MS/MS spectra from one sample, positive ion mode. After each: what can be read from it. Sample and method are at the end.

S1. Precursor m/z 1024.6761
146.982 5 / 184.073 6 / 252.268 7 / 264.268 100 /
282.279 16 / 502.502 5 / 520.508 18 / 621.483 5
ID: C52H98NO18+; most likely C52H97NO18 as [M+H]+. No structure assigned. Retention 1051 s.
Ranked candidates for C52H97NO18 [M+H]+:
- CCCCCCCCCCCCCC=CC(O)C(COC1OC(CO)C(OC2OC(CO)C(OC3OC(CO)C(O)C(O)C3O)C(O)C2O)C(O)C1O)NC(=O)CCCCCCCCCCCCCCC: 0.29
- iGb3Cer d18:1/16:0, CCCCCCCCCCCCCC=CC(O)C(COC1OC(CO)C(OC2OC(CO)C(O)C(OC3OC(CO)C(O)C(O)C3O)C2O)C(O)C1O)NC(=O)CCCCCCCCCCCCCCC: 0.09
- CCCCCCCCCCCCCC=CC(O)C(COC1OC(COC2OC(COC3OC(CO)C(O)C(O)C3O)C(O)C(O)C2O)C(O)C(O)C1O)NC(=O)CCCCCCCCCCCCCCC: 0.05
- not listed: 0.57
Peak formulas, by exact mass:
- m/z 252.268 C17H34N+
- m/z 264.268 C18H34N+
- m/z 282.279 C18H36NO+

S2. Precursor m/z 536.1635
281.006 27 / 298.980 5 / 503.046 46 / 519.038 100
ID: Likely siloxane background ion. A better scan would help confirm this. Retention 1109 s.

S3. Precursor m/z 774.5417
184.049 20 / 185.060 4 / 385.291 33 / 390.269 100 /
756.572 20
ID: Tentative composition C45H77NO7P+. Class: Glycerophospholipids. A better scan would help confirm this. Retention 1178 s.
Peak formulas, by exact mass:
- m/z 185.060 C12H9O2+

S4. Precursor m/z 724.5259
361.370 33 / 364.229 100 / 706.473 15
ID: Tentative composition C41H75NO7P+. A better scan would help confirm this. Retention 1197 s.

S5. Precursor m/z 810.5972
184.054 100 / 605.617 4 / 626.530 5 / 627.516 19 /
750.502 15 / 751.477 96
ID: Tentative composition C46H85NO8P+. A better scan would help confirm this. Retention 1238 s.

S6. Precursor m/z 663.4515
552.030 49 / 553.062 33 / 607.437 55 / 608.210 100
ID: The ion is C42H64O4P+. A better scan would help confirm this. Some main peaks are unassigned, so the spectrum may be mixed. Retention 1251 s.

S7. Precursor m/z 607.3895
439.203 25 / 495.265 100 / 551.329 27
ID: C38H56O4P+; most likely C38H55O4P as [M+H]+. No structure assigned. Class: Organic phosphoric acids and derivatives. Retention 1253 s.
Ranked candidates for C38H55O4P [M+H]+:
- CC(C)(C)c1ccc(OP(=O)(Oc2ccc(C(C)(C)C)cc2C(C)(C)C)Oc2ccc(C(C)(C)C)cc2C(C)(C)C)cc1 (in silico): 0.16
- (2-tert-butylphenyl) bis(2,4-ditert-butylphenyl) phosphate, CC(C)(C)c1ccc(OP(=O)(Oc2ccccc2C(C)(C)C)Oc2ccc(C(C)(C)C)cc2C(C)(C)C)c(C(C)(C)C)c1: 0.04
- not listed: 0.80
Peak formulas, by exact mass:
- m/z 439.203 C26H32O4P+
- m/z 495.265 C30H40O4P+
- m/z 551.329 C34H48O4P+

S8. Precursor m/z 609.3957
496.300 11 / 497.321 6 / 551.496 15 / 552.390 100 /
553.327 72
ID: Tentative composition C38H56O4P+. The selected precursor is its M+2 isotope peak. Retention 1259 s.

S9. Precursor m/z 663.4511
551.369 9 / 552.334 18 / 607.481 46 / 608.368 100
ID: The ion is C42H64O4P+. A better scan would help confirm this. Some main peaks are unassigned, so the spectrum may be mixed. Retention 1261 s.

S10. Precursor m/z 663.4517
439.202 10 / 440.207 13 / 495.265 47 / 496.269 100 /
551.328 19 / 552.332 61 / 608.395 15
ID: [M+H]+ of C42H63O4P, probably Tris(2,4-di-tert-butylphenyl)phosphate, CC(C)(C)c1ccc(OP(=O)(Oc2ccc(C(C)(C)C)cc2C(C)(C)C)Oc2ccc(C(C)(C)C)cc2C(C)(C)C)c(C(C)(C)C)c1. Retention 1274 s.

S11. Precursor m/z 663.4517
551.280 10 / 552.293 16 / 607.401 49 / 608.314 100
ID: The ion is C42H64O4P+. A better scan would help confirm this. Some main peaks are unassigned, so the spectrum may be mixed. Retention 1274 s.

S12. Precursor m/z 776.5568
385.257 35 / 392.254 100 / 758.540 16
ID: Probably PE 40:5, C45H80NO8P, as [M+H-H2O]+. A better scan would help confirm this. Retention 1276 s.
Peak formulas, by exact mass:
- m/z 392.254 C19H39NO5P+

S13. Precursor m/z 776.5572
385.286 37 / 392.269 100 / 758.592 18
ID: C45H79NO7P+; most likely C45H78NO7P as [M+H]+. No structure assigned. Class: Glycerophospholipids. A better scan would help confirm this. Retention 1285 s.
Peak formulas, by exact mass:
- m/z 385.286 C22H42O3P+

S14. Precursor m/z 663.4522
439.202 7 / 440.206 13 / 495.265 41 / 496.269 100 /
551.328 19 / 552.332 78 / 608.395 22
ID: [M+H]+ of C42H63O4P, probably Tris(2,4-di-tert-butylphenyl)phosphate, CC(C)(C)c1ccc(OP(=O)(Oc2ccc(C(C)(C)C)cc2C(C)(C)C)Oc2ccc(C(C)(C)C)cc2C(C)(C)C)c(C(C)(C)C)c1. Retention 1286 s.

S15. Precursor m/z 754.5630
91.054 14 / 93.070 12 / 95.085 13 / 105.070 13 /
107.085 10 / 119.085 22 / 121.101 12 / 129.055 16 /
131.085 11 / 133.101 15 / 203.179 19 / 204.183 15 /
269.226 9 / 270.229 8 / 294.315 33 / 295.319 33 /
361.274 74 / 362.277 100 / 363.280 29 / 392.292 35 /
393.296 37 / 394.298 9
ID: Low-mass fragments fit 133.101 C10H13+, 131.085 C10H11+, 129.055 C6H9O3+, 121.101 C9H13+, 119.085 C9H11+, 107.085 C8H11+, 105.070 C8H9+, 95.085 C7H11+, 93.070 C7H9+, 91.054 C7H7+. Retention 1301 s.

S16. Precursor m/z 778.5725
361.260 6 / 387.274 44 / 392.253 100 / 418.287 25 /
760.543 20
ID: Tentative composition C45H81NO7P+. Retention 1305 s.

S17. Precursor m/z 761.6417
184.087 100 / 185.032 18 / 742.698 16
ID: Tentatively the lipid SM 38:1;O2 (C43H87N2O6P, [M+H]+). The selected precursor is its M+2 isotope peak. Retention 1309 s.

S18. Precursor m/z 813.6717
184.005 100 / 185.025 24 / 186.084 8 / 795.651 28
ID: Tentative composition C47H92N2O6P+. The selected precursor is its M+2 isotope peak. Retention 1324 s.

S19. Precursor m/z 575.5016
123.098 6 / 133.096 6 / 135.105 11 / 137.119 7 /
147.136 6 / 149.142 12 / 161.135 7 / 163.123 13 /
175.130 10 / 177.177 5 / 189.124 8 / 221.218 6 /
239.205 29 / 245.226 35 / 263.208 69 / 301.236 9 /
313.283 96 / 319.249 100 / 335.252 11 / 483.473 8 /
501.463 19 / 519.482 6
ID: Tentative composition C37H67O4+. Some main peaks are unassigned, so the spectrum may be mixed. Retention 1332 s.

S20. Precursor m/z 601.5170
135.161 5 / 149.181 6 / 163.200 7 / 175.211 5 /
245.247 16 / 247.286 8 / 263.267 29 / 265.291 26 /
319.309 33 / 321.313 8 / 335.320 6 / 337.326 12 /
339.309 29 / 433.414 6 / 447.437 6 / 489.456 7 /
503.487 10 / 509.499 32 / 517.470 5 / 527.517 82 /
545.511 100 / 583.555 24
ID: Tentative composition C39H69O4+. A better scan would help confirm this. Some main peaks are unassigned, so the spectrum may be mixed. Retention 1337 s.

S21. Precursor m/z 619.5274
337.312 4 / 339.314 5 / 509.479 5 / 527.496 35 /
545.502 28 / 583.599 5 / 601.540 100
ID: Tentative composition C39H71O5+. A better scan would help confirm this. Some main peaks are unassigned, so the spectrum may be mixed. Retention 1340 s.

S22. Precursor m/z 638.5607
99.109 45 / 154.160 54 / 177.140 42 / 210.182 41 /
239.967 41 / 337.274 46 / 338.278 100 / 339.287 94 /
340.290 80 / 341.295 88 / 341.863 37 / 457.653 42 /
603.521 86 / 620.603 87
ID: Tentative composition C39H74NO5+. The selected precursor is its M+2 isotope peak. Retention 1340 s.

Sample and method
Organism or sample type: Homo sapiens
Study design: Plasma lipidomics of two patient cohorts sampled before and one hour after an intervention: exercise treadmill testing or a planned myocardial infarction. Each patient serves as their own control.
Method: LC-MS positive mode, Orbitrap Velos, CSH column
Material: plasma
Extract: modified Folch chloroform/methanol
Dataset: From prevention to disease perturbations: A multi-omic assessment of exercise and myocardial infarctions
